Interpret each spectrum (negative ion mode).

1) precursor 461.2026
**>33%** 113.061 [C6H9O2-],59.014 [C2H3O2-]
**8-33%** 245.002,159.065,129.908,99.046 [C5H7O2-],97.066 [C6H9O-],69.898,64.933
Interpretation: Best ion formula, uncertain: C21H33O11-. The spectrum may be mixed. RT = 558 s Energy setting: 30.

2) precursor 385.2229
**>33%** 357.668,281.186,217.824,113.061 [C6H9O2-],59.014 [C2H3O2-]
Interpretation: The ion is C20H33O7-. This scan alone may not settle the call. The spectrum may be mixed. RT = 558 s Energy setting: 30.

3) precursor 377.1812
**>33%** 367.872,301.225,101.850,99.045 [C5H7O2-],73.029 [C3H5O2-],59.014 [C2H3O2-]
Interpretation: Best ion formula, uncertain: C17H29O9-. The spectrum may be mixed. RT = 558 s Energy setting: 30.

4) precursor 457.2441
**>33%** 59.014 [C2H3O2-]
**8-33%** 441.308,210.841,143.071 [C7H11O3-]
Interpretation: Best ion formula, uncertain: C23H37O9-. This scan alone may not settle the call. The spectrum may be mixed. RT = 562 s Energy setting: 30.

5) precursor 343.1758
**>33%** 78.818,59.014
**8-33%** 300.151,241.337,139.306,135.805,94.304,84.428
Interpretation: The ion is C17H27O7-. This scan alone may not settle the call. Much of the strong signal is not assigned to this ion. The spectrum may be mixed. RT = 562 s Energy setting: 30.

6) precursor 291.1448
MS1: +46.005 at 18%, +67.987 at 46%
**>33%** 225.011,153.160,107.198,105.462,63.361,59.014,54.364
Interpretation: The ion is C13H23O7-. This ion alone may not settle the call. Much of the strong signal is not assigned to this ion. RT = 560 s Energy setting: 30.

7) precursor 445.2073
**>33%** 59.014 [C2H3O2-]
**8-33%** 192.098,138.869,87.009 [C3H3O3-]
Interpretation: Best ion formula, uncertain: C21H33O10-. The spectrum may be mixed. RT = 560 s Energy setting: 30.

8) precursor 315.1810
**>33%** 315.183 [C16H27O6- (precursor)],87.009 [C3H3O3-],59.014 [C2H3O2-]
**8-33%** 298.348,215.071,151.030
Interpretation: Best ion formula, uncertain: C16H27O6-. The spectrum may be mixed. RT = 560 s Energy setting: 30.

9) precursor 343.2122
**>33%** 59.014 [C2H3O2-]
**8-33%** 225.283
Interpretation: The ion is C18H31O6-. This scan alone may not settle the call. The spectrum may be mixed. RT = 559 s Energy setting: 30.

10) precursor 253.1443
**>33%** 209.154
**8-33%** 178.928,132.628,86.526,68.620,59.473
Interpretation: The ion is C14H21O4-. This scan alone may not settle the call. The spectrum may be mixed. RT = 561 s Energy setting: 30.

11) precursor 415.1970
**>33%** 143.072 [C7H11O3-],59.014 [C2H3O2-]
**8-33%** 398.195 [C20H30O8-•],87.009 [C3H3O3-],82.088
Interpretation: The ion is C20H31O9-. This scan alone may not settle the call. The spectrum may be mixed. RT = 560 s Energy setting: 30.

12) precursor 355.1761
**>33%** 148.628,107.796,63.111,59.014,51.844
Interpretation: Best ion formula, uncertain: C18H27O7-. This scan alone may not settle the call. The spectrum may be mixed. RT = 559 s Energy setting: 30.

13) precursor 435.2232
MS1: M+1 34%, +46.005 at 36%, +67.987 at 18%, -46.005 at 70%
**>33%** 255.231,59.014 [C2H3O2-]
**8-33%** 129.010,60.744
Interpretation: Best ion formula, uncertain: C20H35O10-. This scan alone may not settle the call. RT = 560 s Energy setting: 30.

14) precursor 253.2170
**>33%** 253.217 [C16H29O2- (precursor)],209.155 [C13H21O2- (C3H8 lost)]
**8-33%** 171.101,105.339,82.404
Interpretation: The ion is C16H29O2-. Class: Fatty Acyls. Possibly formed in the source. The spectrum may be mixed. RT = 559 s Energy setting: 30.

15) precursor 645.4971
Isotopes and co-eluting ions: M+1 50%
**>33%** 645.499 [C35H70N2O6P- (precursor)],140.012 [C2H7NO4P-]
**<8%** 526.561,497.433,423.721,112.964,111.020 [C4H3N2O2-]
Interpretation: Probably PE-Cer 33:1;O2, C35H71N2O6P, as [M-H]-. RT = 561 s Energy setting: 30.

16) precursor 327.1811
**>33%** 252.989,87.009 [C3H3O3-],59.014 [C2H3O2-]
Interpretation: Best ion formula, uncertain: C17H27O6-. The spectrum may be mixed. RT = 560 s Energy setting: 30.

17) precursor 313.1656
**>33%** 59.014 [C2H3O2-]
**8-33%** 259.092,141.033,91.023,57.018
Interpretation: Best ion formula, uncertain: C16H25O6-. This scan alone may not settle the call. The spectrum may be mixed. RT = 561 s Energy setting: 30.

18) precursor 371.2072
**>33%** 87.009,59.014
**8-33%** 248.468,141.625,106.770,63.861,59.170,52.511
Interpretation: Best ion formula, uncertain: C19H31O7-. Much of the strong signal is not assigned to this ion. The spectrum may be mixed. RT = 562 s Energy setting: 30.

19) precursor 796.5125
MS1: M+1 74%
**>33%** 303.233 [C20H31O2-],255.234 [C16H31O2-]
**8-33%** 796.524,774.773,452.357,275.203,108.045 [C6H6NO-],93.976
Interpretation: Best ion formula, uncertain: C43H75NO10P-. Class: Glycerophospholipids. RT = 560 s Energy setting: 30.
Structure candidates for C42H74NO8P [M+HCOO]-, most likely first: PE-NMe(18:4(6Z,9Z,12Z,15Z)/18:1(9Z)), CCC=CCC=CCC=CCC=CCCCCC(=O)OCC(COP(=O)(O)OCCNC)OC(=O)CCCCCCCC=CCCCCCCCC, p=10%; PE-NMe(20:4(8Z,11Z,14Z,17Z)/16:1(9Z)), CCC=CCC=CCC=CCC=CCCCCCCC(=O)OCC(COP(=O)(O)OCCNC)OC(=O)CCCCCCCC=CCCCCCC, p=5%; not listed, p=85%

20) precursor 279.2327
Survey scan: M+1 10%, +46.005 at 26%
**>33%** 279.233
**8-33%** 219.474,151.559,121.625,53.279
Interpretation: Best ion formula, uncertain: C18H31O2-. This scan alone may not settle the call. RT = 561 s Energy setting: 30.

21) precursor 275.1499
**>33%** 275.152 [C13H23O6- (precursor)],143.072 [C7H11O3- (C6H12O3 lost)],59.014 [C2H3O2-]
**8-33%** 206.789
Interpretation: Best ion formula, uncertain: C13H23O6-. The spectrum may be mixed. RT = 561 s Energy setting: 30.

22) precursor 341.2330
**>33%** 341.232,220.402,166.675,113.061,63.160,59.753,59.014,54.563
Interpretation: The ion is C19H33O5-. This scan alone may not settle the call. Much of the strong signal is not assigned to this ion. The spectrum may be mixed. RT = 561 s Energy setting: 30.

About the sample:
Organism: Caenorhabditis elegans
MS platform: Thermo Orbitrap ID-X Tribrid
Preparation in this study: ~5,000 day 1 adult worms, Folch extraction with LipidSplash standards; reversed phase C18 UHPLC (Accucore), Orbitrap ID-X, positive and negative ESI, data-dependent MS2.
Method: negative mode lipidomics, C18
Time: day 1 adult
Genotype: osm-8(dr170) mutant
Material: whole worms (day 1 adults)
Medium: NGM plates with OP50, 51 mM NaCl
Data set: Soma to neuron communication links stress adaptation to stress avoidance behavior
